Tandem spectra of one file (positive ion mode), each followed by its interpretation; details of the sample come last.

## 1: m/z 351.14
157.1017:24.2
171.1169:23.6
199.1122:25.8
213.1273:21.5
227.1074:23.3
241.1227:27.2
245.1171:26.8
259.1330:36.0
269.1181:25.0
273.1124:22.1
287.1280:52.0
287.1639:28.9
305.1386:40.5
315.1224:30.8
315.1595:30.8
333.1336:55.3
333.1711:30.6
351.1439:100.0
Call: Low-mass fragments fit 171.1169 C13H15+. RT = 329 s

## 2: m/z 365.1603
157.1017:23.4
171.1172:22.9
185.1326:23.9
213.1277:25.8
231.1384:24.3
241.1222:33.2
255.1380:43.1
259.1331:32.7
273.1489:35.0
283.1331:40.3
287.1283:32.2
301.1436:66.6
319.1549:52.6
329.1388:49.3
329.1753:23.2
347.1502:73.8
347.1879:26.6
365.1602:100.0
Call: Low-mass fragments fit 171.1172 C13H15+. RT = 330 s

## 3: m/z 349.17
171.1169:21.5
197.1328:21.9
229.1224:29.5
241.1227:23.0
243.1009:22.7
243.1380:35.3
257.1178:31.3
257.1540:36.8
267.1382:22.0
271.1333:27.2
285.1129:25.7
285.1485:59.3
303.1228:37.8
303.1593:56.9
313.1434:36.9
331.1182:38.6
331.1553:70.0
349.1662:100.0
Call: Low-mass fragments fit 171.1169 C13H15+. RT = 331 s

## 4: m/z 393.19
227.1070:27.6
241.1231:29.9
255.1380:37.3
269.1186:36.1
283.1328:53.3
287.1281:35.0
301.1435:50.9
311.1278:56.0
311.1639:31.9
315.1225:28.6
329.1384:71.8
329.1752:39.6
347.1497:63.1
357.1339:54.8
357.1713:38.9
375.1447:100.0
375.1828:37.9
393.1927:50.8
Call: Unknown. RT = 332 s

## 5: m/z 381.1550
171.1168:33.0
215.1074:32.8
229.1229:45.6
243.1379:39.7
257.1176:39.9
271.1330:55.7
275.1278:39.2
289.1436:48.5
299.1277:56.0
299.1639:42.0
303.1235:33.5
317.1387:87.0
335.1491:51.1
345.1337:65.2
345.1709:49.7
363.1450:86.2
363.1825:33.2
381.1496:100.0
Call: Low-mass fragments fit 171.1168 C13H15+. RT = 333 s

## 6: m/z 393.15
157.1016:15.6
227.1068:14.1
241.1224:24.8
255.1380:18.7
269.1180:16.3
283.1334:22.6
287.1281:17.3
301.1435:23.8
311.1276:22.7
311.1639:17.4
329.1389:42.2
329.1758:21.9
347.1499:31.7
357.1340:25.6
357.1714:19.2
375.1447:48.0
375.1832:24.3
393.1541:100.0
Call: Probably not a sample metabolite as such: calcium adduct ion, CaC15H31NO6S+. (p = 0.52). RT = 334 s

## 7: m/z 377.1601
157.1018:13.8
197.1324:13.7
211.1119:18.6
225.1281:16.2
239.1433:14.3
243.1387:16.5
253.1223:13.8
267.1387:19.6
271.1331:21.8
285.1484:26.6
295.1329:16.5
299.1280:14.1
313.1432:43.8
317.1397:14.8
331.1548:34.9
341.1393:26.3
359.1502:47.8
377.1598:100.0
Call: Not annotated. RT = 334 s

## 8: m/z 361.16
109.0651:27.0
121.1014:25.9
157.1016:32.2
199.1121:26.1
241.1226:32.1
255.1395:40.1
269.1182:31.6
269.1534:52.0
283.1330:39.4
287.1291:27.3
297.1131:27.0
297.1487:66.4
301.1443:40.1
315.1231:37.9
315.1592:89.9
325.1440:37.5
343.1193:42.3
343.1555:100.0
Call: Low-mass fragments fit 121.1014 C9H13+, 109.0651 C7H9O+. RT = 335 s

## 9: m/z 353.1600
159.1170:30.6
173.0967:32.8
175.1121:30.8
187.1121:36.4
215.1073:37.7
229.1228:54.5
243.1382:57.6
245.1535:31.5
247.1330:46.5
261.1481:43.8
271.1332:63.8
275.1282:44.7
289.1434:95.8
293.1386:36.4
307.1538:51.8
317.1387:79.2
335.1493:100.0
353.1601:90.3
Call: Low-mass fragments fit 159.1170 C12H15+. RT = 335 s

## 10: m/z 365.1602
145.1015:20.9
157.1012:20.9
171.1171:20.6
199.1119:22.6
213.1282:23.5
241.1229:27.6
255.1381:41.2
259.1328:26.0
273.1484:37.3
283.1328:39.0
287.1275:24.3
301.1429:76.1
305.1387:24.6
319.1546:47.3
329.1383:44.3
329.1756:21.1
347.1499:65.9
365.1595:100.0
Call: Low-mass fragments fit 171.1171 C13H15+. RT = 336 s

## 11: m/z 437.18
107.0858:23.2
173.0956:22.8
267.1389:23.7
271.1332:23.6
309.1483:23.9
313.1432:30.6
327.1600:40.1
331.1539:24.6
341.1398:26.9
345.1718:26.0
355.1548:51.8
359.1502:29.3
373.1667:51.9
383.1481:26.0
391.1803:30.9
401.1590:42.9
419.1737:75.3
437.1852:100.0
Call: Low-mass fragments fit 107.0858 C8H11+. RT = 338 s

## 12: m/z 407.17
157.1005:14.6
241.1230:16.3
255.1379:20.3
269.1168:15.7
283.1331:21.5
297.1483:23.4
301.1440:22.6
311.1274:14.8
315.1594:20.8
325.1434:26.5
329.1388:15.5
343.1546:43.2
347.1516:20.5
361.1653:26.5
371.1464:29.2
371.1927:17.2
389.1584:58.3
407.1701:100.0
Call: No confident match or formula. RT = 339 s

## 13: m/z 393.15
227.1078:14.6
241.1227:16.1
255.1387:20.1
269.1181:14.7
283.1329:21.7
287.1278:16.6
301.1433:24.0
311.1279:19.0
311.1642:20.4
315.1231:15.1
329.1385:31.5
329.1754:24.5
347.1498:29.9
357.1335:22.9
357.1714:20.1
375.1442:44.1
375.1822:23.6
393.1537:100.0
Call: Probably not a sample metabolite as such: calcium adduct ion, CaC15H31NO6S+. (p = 0.52). RT = 341 s

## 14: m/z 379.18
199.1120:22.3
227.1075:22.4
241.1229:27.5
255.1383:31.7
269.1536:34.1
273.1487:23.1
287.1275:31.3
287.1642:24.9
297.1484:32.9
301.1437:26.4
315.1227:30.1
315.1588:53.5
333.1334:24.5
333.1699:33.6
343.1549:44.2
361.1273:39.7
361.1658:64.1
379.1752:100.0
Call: Probably not a sample metabolite as such: calcium adduct ion, CaC16H34NO4Cl+. (p = 0.55). RT = 342 s

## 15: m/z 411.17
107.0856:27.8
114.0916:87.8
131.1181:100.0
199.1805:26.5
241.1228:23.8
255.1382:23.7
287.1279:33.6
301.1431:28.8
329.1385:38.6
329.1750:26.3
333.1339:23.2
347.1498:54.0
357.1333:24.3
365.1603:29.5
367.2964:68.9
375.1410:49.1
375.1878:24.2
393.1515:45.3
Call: Probably not a sample metabolite as such: calcium adduct ion, CaC16H34NO6Cl+. A better scan would help confirm this. (p = 0.72). RT = 343 s

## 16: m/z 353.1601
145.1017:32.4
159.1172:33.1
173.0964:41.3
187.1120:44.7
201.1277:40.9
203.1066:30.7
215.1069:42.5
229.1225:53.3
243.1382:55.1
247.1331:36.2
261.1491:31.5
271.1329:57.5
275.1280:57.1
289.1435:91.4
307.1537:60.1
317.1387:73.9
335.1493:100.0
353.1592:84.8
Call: Low-mass fragments fit 159.1172 C12H15+. RT = 343 s

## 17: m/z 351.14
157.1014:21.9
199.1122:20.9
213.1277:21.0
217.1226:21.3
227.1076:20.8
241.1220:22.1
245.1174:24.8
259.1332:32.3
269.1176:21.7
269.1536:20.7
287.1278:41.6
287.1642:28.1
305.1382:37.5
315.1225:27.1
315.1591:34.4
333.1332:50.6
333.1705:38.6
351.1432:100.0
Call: Probably not a sample metabolite as such: calcium adduct ion, CaC18H28O2Cl+. (p = 0.57). RT = 344 s

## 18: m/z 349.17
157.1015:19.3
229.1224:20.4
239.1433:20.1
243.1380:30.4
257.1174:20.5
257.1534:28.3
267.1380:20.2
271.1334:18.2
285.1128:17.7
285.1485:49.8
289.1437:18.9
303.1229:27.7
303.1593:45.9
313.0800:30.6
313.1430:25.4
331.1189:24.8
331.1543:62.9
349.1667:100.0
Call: Unassigned. RT = 344 s

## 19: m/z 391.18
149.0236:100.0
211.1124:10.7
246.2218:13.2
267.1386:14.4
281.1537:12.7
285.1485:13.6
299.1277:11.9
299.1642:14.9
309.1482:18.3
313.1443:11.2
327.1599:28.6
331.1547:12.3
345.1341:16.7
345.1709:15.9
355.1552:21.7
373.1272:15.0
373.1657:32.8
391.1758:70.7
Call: No confident match or formula. RT = 348 s

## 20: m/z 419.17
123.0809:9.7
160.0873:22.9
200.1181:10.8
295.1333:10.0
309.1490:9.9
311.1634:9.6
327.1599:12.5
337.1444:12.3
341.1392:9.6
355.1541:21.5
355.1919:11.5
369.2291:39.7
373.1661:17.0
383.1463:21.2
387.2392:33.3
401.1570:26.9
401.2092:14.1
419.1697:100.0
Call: Low-mass fragments fit 123.0809 C8H11O+. RT = 348 s

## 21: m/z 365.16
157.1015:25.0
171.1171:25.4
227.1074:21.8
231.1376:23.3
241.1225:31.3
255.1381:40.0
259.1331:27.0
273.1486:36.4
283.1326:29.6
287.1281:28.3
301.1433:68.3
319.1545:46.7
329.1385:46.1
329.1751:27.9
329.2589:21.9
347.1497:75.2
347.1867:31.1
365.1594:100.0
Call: Low-mass fragments fit 171.1171 C13H15+. RT = 349 s

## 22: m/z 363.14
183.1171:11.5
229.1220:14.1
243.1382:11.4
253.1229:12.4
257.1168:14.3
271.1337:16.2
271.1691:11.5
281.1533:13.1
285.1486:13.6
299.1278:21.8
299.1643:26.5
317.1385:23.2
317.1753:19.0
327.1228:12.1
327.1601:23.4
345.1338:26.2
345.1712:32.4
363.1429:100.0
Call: Unknown. RT = 349 s

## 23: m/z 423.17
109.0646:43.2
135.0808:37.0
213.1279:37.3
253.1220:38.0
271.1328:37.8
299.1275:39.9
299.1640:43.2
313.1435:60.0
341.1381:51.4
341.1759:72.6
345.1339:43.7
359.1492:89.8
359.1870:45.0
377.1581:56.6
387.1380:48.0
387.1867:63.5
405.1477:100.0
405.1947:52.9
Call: Reads as metal adduct ion. (p = 0.54). RT = 350 s

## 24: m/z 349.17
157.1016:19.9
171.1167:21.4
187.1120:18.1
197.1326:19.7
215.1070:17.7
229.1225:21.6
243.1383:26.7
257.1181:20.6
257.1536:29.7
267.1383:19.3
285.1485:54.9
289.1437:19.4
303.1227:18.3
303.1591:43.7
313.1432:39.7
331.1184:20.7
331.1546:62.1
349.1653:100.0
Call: Low-mass fragments fit 171.1167 C13H15+. RT = 351 s

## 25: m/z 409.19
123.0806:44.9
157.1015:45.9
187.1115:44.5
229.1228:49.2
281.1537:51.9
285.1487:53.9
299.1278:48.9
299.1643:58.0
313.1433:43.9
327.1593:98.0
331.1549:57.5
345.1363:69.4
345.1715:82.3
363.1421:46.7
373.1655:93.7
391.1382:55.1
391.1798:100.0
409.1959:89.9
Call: Probably not a sample metabolite as such: calcium adduct ion, CaC17H36NO5Cl+. (p = 0.65). RT = 351 s

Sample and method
Source given for the study: environmental samples
Instrument: Q Exactive
Preparation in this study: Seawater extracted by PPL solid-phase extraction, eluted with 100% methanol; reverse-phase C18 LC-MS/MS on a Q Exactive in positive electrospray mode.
Run details: method: C18 reverse phase, positive ESI, Q Exactive; material: seawater dissolved organic matter; latitude and longitude as deposited: 34.85 N, 121.43 W; extract: PPL solid-phase extraction, methanol elution
Study: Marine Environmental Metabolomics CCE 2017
